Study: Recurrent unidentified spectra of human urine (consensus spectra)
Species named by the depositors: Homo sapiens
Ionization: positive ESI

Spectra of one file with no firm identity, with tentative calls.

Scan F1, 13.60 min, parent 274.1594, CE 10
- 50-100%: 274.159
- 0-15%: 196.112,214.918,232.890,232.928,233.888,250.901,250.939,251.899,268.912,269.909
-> Likely formula C20H19N ([M+H]+, ion C20H20N+).

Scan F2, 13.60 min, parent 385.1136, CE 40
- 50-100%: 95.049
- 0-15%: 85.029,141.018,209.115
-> Tentative composition C17H21O10+.
Peak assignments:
m/z 95.049 C6H7O+

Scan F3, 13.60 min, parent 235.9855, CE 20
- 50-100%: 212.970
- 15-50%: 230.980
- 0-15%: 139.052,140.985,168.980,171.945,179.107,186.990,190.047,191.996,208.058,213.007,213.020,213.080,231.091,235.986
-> Reads as inorganic or metal-containing ion.

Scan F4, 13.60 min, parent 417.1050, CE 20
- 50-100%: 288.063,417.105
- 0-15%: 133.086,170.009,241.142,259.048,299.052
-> Likely formula C19H20N4O3S2 ([M+H]+, ion C19H21N4O3S2+).
Peak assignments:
m/z 417.105 C19H21N4O3S2+ (precursor)
m/z 288.063 C14H14N3S2+
Candidates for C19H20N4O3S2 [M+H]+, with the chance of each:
0.11 CC(=O)NC(CSc1ccnc(CSc2nc3ccccc3[nH]2)c1C)C(=O)O (in silico)
0.89 something else

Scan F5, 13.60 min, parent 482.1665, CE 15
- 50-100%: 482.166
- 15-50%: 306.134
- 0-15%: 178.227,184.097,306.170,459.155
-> Likely formula C22H27NO11 ([M+H]+, ion C22H28NO11+).
Peak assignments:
m/z 482.166 C22H28NO11+ (precursor)
m/z 306.170 C17H24NO4+
m/z 306.134 C16H20NO5+
m/z 184.097 C9H14NO3+

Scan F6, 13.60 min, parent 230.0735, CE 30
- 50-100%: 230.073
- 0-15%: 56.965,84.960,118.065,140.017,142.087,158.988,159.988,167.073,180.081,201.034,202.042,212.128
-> Tentative composition C14H13ClN+. The call may need more than this one scan.
Peak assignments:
m/z 230.073 C14H13ClN+ (precursor)
m/z 202.042 C12H9ClN+ (loss of C2H4)
m/z 201.034 C12H8ClN+•
m/z 180.081 C13H10N+ (loss of CH3Cl)
m/z 167.073 C12H9N+•
m/z 118.065 C8H8N+
Candidates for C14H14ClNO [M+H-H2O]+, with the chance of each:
0.13 3-(4-chlorophenyl)-3-pyridin-2-ylpropan-1-ol, OCCC(c1ccc(Cl)cc1)c1ccccn1
0.87 something else

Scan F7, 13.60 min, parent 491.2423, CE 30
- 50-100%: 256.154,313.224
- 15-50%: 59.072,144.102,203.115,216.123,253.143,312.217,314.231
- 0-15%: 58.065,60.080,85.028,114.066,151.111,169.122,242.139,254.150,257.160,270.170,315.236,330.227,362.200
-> Tentative composition C22H39N2O8S+.
Peak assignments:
m/z 362.200 C17H32NO5S+
m/z 330.227 C17H32NO5+
m/z 312.217 C17H30NO4+
m/z 270.170 C14H24NO4+
m/z 256.154 C13H22NO4+
m/z 253.143 C14H21O4+
m/z 242.139 C12H20NO4+
m/z 216.123 C10H18NO4+
m/z 144.102 C7H14NO2+
m/z 85.028 C4H5O2+
m/z 60.080 C3H10N+
m/z 58.065 C3H8N+

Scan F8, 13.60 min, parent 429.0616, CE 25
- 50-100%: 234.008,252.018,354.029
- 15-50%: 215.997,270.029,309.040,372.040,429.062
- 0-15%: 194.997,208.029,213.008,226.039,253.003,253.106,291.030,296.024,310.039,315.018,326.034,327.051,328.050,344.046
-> Precursor loses C2H5NO2 to 354.029.

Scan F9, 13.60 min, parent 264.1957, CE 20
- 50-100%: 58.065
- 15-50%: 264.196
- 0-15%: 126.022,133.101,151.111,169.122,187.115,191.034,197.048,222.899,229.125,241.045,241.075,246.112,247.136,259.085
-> Tentatively Tramadol, COc1cccc(C2(O)CCCCC2CN(C)C)c1 or a related isomer (C16H25NO2, [M+H]+). This scan alone may not settle the call.
Peak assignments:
m/z 264.196 C16H26NO2+ (precursor)
m/z 58.065 C3H8N+
Candidates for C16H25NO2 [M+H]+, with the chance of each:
0.27 Tramadol, COc1cccc(C2(O)CCCCC2CN(C)C)c1
0.09 Desvenlafaxine, CN(C)CC(c1ccc(O)cc1)C1(O)CCCCC1
0.03 CC1CCCC(CN(C)C)C1(O)c1cccc(O)c1
0.61 something else

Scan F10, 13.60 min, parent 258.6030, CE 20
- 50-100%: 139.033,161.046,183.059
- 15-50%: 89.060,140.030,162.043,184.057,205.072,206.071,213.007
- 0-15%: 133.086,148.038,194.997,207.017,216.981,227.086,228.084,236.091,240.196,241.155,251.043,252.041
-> Not annotated.

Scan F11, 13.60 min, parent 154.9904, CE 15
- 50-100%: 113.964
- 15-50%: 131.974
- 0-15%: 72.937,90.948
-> Reads as inorganic or metal-containing ion.

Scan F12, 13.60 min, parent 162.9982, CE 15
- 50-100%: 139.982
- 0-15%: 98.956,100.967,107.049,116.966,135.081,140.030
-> Reads as inorganic or metal-containing ion.

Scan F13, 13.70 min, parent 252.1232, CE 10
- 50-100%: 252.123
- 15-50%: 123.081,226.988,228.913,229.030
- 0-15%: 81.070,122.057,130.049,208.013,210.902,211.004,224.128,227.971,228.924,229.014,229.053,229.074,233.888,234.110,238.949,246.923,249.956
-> Ion formula C13H18NO4+; adduct and structure open.

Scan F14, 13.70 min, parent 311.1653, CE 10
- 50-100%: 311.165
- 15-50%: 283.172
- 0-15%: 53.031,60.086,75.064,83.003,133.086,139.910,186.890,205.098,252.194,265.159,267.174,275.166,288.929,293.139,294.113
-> Tentative composition C20H23O3+. This scan alone may not settle the call.

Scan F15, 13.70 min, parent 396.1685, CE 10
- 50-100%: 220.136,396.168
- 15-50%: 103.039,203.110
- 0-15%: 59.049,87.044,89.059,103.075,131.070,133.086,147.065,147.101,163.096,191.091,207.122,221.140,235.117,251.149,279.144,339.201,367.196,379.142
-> Precursor loses C6H8O6 to 220.136. By mass alone: 59.049 C3H7O+.
